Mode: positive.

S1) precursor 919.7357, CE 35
intense: m/z 919.7373 [precursor]
faint: m/z 93.0697 [C7H9+], 95.0855 [C7H11+], 105.0698 [C8H9+], 107.0853 [C8H11+], 109.1012 [C8H13+], 119.0856 [C9H11+], 121.1012 [C9H13+], 131.0857 [C10H11+], 133.1013, 135.1170 [C10H15+], 149.1324 [C11H17+], 261.2217 [C18H29O+], 262.2252, 277.2169 [C18H29O2+], 278.2202, 319.2250 [C18H32NaO3+], 339.2895 [C21H39O3+], 586.4918, 589.5203 [C38H69O4+], 590.5236, 597.4914, 598.4921 [C37H67NaO4+•], 599.5024, 600.5071, 601.5209 [C39H69O4+], 602.4862, 614.4869 [C37H67NaO5+•], 615.5003 [C39H67O5+], 616.5030, 623.5030, 637.4818, 639.4973, 850.7374 [C54H99NaO5+•], 868.7487 [C56H100O6+•], 884.7616
ID: Tentative composition C57H100NaO7+. The spectrum may be mixed. It comes off at 614 s.

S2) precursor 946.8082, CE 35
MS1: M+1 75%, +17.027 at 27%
intense: m/z 277.2167 [C18H29O2+], 589.5202 [C38H69O4+], 615.4987 [C39H67O5+]
moderate: m/z 95.0856 [C7H11+], 97.1012 [C7H13+], 107.0856 [C8H11+], 109.1012 [C8H13+], 121.1014 [C9H13+], 135.1171 [C10H15+], 149.1325 [C11H17+], 261.2212 [C18H29O+], 339.2905 [C21H39O3+], 398.7956, 462.7292, 508.8757, 529.6097, 573.4877 [C37H65O4+], 577.5169, 599.4996, 601.4839 [C38H65O5+], 613.4852, 614.4863, 617.5480, 626.0640, 671.9774, 883.7543, 928.7986 [C58H106NO7+ (loss of H2O)]
faint: m/z 101.9029, 109.0393, 119.0858 [C9H11+], 124.0502, 133.0858, 163.0071
ID: Tentative composition C58H108NO8+. Confidence 0.55. It comes off at 616 s.

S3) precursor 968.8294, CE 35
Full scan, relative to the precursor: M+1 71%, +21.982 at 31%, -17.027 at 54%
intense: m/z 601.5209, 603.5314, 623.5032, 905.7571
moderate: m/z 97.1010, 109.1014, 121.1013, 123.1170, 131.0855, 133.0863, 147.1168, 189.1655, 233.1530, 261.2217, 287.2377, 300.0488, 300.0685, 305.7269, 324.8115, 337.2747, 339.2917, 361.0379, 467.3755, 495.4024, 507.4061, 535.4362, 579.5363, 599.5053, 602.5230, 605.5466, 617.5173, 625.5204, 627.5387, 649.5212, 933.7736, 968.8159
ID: Low-mass fragments fit 147.1168 C11H15+, 131.0855 C10H11+, 123.1170 C9H15+, 121.1013 C9H13+, 109.1014 C8H13+, 97.1010 C7H13+. No confident formula. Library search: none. It comes off at 620 s.

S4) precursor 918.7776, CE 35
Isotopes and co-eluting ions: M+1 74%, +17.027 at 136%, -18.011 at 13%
intense: m/z 589.5200 [C38H69O4+]
moderate: m/z 93.0698 [C7H9+], 95.0854 [C7H11+], 107.0855 [C8H11+], 109.1011 [C8H13+], 121.1012 [C9H13+], 135.1168 [C10H15+], 149.1326 [C11H17+], 261.2215 [C18H29O+], 277.2165 [C18H29O2+], 573.4859 [C37H65O4+], 575.5012, 576.5080, 577.5123, 585.4892 [C38H65O4+], 587.5041 [C38H67O4+], 597.4882, 598.4906, 599.5016 [C39H67O4+], 601.4851 [C38H65O5+], 603.5005 [C38H67O5+], 613.4845, 615.4991 [C39H67O5+], 855.7365, 867.7454, 883.7554
faint: m/z 97.1012 [C7H13+], 123.1168 [C9H15+], 131.0855 [C10H11+], 133.1012, 147.1168 [C11H15+], 161.1326 [C12H17+], 163.1484 [C12H19+], 262.2248, 339.2900 [C21H39O3+], 574.4912
ID: Tentative composition C56H104NO8+. It comes off at 615 s.

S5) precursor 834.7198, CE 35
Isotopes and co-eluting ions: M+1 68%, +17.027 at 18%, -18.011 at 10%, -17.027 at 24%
intense: m/z 89.0597, 133.0860, 523.4722 [C33H63O4+], 549.4888 [C35H65O4+], 563.4653 [C35H63O5+], 591.4951, 603.5368 [C39H71O4+]
moderate: m/z 95.0856 [C7H11+], 109.1012 [C8H13+], 117.0912 [C6H13O2+], 121.1012 [C9H13+], 135.1172 [C10H15+], 149.1326 [C11H17+], 177.1119, 221.1389, 261.2217 [C18H29O+], 277.2164 [C18H29O2+], 278.2202, 285.2428 [C17H33O3+], 313.2742 [C19H37O3+], 519.4417 [C33H59O4+], 521.4595, 522.4625, 524.4772, 525.4818, 535.4307, 537.4495 [C33H61O5+], 545.4567 [C35H61O4+], 561.4523 [C35H61O5+], 562.4550, 565.4835 [C35H65O5+], 573.4879 [C37H65O4+], 577.5201 [C37H69O4+], 590.4883, 619.5273, 783.6880
ID: Tentative composition C51H96NO7+. It comes off at 617 s.

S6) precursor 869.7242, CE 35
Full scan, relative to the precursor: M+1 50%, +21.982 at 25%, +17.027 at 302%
intense: m/z 179.1432 [C12H19O+], 277.2168 [C18H29O2+], 575.5046 [C37H67O4+], 589.4837 [C37H65O5+], 613.4841 [C39H65O5+]
moderate: m/z 93.0698 [C7H9+], 95.0856 [C7H11+], 121.1013 [C9H13+], 135.1169 [C10H15+], 587.4684 [C37H63O5+], 615.4994 [C39H67O5+], 869.7179 [precursor]
faint: m/z 91.0541 [C7H7+], 99.0802 [C6H11O+], 105.0701 [C8H9+], 107.0856 [C8H11+], 109.1013 [C8H13+], 119.0858 [C9H11+], 133.1012, 149.1325 [C11H17+], 151.1119 [C10H15O+], 161.1325 [C12H17+], 259.2057 [C18H27O+], 351.2545 [C21H35O4+], 597.6796, 641.3960
ID: Tentative composition C55H97O7+. It comes off at 616 s.

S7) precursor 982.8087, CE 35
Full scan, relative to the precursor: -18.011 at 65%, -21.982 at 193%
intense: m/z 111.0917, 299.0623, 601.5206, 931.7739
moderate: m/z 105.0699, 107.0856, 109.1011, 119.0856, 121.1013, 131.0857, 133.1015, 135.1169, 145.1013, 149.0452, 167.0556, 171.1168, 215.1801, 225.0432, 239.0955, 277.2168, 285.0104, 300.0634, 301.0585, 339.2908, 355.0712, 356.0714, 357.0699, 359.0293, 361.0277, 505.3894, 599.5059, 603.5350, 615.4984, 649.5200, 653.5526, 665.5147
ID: Low-mass fragments fit 171.1168 C13H15+, 145.1013 C11H13+, 135.1169 C10H15+, 131.0857 C10H11+, 121.1013 C9H13+, 119.0856 C9H11+, 111.0917 C6H11N2+, 109.1011 C8H13+, 107.0856 C8H11+, 105.0699 C8H9+. No confident formula. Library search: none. It comes off at 616 s.

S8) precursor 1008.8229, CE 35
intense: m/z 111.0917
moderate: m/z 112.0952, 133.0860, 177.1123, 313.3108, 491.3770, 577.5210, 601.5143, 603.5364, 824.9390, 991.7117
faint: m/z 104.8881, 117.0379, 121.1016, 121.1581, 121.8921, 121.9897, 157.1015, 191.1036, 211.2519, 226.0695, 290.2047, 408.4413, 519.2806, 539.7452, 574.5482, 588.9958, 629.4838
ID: Low-mass fragments fit 157.1015 C12H13+, 121.1016 C9H13+, 111.0917 C6H11N2+. No confident formula. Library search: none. It comes off at 617 s.

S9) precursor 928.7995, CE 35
intense: m/z 575.5042 [C37H67O4+]
moderate: m/z 95.0856 [C7H11+], 109.1012 [C8H13+], 117.0699 [C9H9+], 119.0856 [C9H11+], 121.1012 [C9H13+], 131.0855 [C10H11+], 193.1226 [C12H17O2+], 285.2216 [C20H29O+], 313.2742 [C19H37O3+], 337.2739 [C21H37O3+], 551.5044 [C35H67O4+], 577.5202 [C37H69O4+], 597.4904 [C39H65O4+], 603.5400, 613.4819 [C39H65O5+], 840.6219, 877.7288, 893.7542
faint: m/z 105.0699 [C8H9+], 107.0856 [C8H11+], 135.1170 [C10H15+], 149.1327 [C11H17+], 157.1013 [C12H13+], 163.1481 [C12H19+], 183.1170 [C14H15+], 201.1636 [C15H21+], 227.2015 [C14H27O2+], 239.2372 [C16H31O+], 265.2532 [C18H33O+], 267.2104 [C20H27+], 277.2161 [C18H29O2+], 339.2901 [C21H39O3+], 611.4633, 629.4767 [C39H65O6+], 637.4824
ID: Tentative composition C58H106NO7+. This ion alone may not settle the call. Confidence 0.59. The spectrum may be mixed. It comes off at 619 s.

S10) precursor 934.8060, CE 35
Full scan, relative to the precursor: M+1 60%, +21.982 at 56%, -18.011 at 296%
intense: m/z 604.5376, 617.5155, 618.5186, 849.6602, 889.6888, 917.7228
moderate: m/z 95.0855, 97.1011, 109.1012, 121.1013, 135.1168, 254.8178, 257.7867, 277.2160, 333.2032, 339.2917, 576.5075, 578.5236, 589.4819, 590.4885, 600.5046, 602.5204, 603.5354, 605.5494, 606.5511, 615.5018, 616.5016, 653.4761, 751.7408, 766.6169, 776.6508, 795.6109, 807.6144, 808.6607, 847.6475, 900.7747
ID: Tentative composition C57H108NO8+. A better scan would help confirm this. It comes off at 616 s.

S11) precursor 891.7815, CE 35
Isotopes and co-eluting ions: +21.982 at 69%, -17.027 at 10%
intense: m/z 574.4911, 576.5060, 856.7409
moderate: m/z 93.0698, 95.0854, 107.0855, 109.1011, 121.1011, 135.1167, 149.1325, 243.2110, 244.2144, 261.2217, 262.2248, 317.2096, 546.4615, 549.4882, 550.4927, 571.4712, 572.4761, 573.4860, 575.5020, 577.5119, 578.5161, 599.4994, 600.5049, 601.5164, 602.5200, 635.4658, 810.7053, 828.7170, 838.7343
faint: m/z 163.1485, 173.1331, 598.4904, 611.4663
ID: Tentative composition C55H104NO7+. The selected precursor is its M+1 isotope peak. It comes off at 614 s.

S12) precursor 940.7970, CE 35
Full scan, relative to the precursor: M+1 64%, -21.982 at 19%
intense: m/z 601.5203 [C39H69O4+], 613.4839 [C39H65O5+], 615.4999 [C39H67O5+]
moderate: m/z 179.1432 [C12H19O+], 277.2166 [C18H29O2+], 575.5036 [C37H67O4+], 905.7593 [C59H101O6+ (loss of H2O + NH3)]
faint: m/z 95.0854 [C7H11+], 105.0698 [C8H9+], 107.0855 [C8H11+], 109.1011 [C8H13+], 119.0856 [C9H11+], 121.1012 [C9H13+], 131.0855 [C10H11+], 135.1168 [C10H15+], 149.1326 [C11H17+], 161.1325 [C12H17+], 175.1482 [C13H19+], 261.2220 [C18H29O+], 285.2218 [C20H29O+], 339.2911, 351.2544 [C21H35O4+], 597.4907, 599.5043 [C39H67O4+], 602.5227, 603.5288, 623.5018 [C41H67O4+], 625.5213 [C41H69O4+]
ID: Tentative composition C59H106NO7+. It comes off at 617 s.

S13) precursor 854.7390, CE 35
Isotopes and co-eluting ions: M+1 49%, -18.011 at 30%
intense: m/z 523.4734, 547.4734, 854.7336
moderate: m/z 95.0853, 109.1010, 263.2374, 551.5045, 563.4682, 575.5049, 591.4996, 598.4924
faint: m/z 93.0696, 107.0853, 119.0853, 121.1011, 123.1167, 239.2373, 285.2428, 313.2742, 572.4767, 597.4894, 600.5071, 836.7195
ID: Low-mass fragments fit 123.1167 C9H15+, 121.1011 C9H13+, 109.1010 C8H13+, 107.0853 C8H11+, 95.0853 C7H11+. No confident formula. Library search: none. It comes off at 614 s.

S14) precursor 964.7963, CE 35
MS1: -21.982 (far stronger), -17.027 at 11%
intense: m/z 601.5200 [C39H69O4+], 929.7591
moderate: m/z 105.0699 [C8H9+], 107.0857 [C8H11+], 109.1012 [C8H13+], 117.0700 [C9H9+], 119.0856 [C9H11+], 121.1012 [C9H13+], 131.0856 [C10H11+], 133.0860, 133.1011, 135.1169 [C10H15+], 143.0856 [C11H11+], 149.1328 [C11H17+], 159.1170 [C12H15+], 171.1166 [C13H15+], 199.1485 [C15H19+], 277.2167 [C18H29O2+], 293.2271 [C22H29+], 311.2375 [C22H31O+], 337.2743 [C21H37O3+], 339.2900 [C21H39O3+], 493.3900 [C30H53O5+], 577.5192, 599.5079, 603.5333, 605.5505, 619.5330, 637.4844, 639.4997 [C41H67O5+], 647.5043, 649.5198
faint: m/z 157.1012 [C12H13+], 175.1477 [C13H19+], 616.5034, 617.5123
ID: Tentative composition C59H107NNaO7+. This ion alone may not settle the call. Confidence 0.81. It comes off at 618 s.

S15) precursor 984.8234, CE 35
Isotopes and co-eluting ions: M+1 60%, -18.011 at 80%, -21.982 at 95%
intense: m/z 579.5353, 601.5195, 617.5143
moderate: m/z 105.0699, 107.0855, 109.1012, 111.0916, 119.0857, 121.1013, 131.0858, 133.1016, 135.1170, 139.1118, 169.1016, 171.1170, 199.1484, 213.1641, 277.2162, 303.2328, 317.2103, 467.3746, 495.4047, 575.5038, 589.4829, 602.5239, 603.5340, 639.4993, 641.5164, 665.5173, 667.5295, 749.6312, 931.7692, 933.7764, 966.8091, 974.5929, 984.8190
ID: Neutral losses: H2O to 966.8091. Low-mass fragments fit 171.1170 C13H15+, 169.1016 C13H13+, 139.1118 C9H15O+, 135.1170 C10H15+, 131.0858 C10H11+, 121.1013 C9H13+, 119.0857 C9H11+, 111.0916 C6H11N2+, 109.1012 C8H13+, 107.0855 C8H11+, 105.0699 C8H9+. No confident formula. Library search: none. It comes off at 619 s.

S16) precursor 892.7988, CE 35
intense: m/z 563.5041 [C36H67O4+]
moderate: m/z 93.0698 [C7H9+], 95.0854 [C7H11+], 109.1010 [C8H13+], 121.1012 [C9H13+], 135.1168 [C10H15+], 261.2214 [C18H29O+], 277.2166 [C18H29O2+], 559.4730, 573.4866, 575.4683, 576.5050, 589.4835, 599.5049, 601.4839, 615.4991, 841.7287, 857.7438
faint: m/z 95.0492 [C6H7O+], 105.0699 [C8H9+], 107.0854 [C8H11+], 123.1168 [C9H15+], 147.1167 [C11H15+], 149.1325 [C11H17+], 151.1118 [C10H15O+], 161.1325 [C12H17+], 243.2107 [C18H27+], 259.2055 [C18H27O+], 265.2528 [C18H33O+], 317.2091, 339.2902 [C21H39O3+], 549.4878 [C35H65O4+], 561.4872 [C36H65O4+], 577.5130, 585.4890, 823.7190
ID: Ion C55H106NO7+, likely [M+NH4]+ of C55H102O7; structure open. Confidence 0.80. It comes off at 615 s.

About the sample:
Species: Homo sapiens
Mass spectrometer: Obitrap ID-X Tribrid
Sample metadata: method: reversed-phase C18, positive ESI, lipidomics; decomposition stage: Fresh; clinical group: deceased body donor; material: tibial bone; time: 2-10 days (fresh, pre-placement)
Study: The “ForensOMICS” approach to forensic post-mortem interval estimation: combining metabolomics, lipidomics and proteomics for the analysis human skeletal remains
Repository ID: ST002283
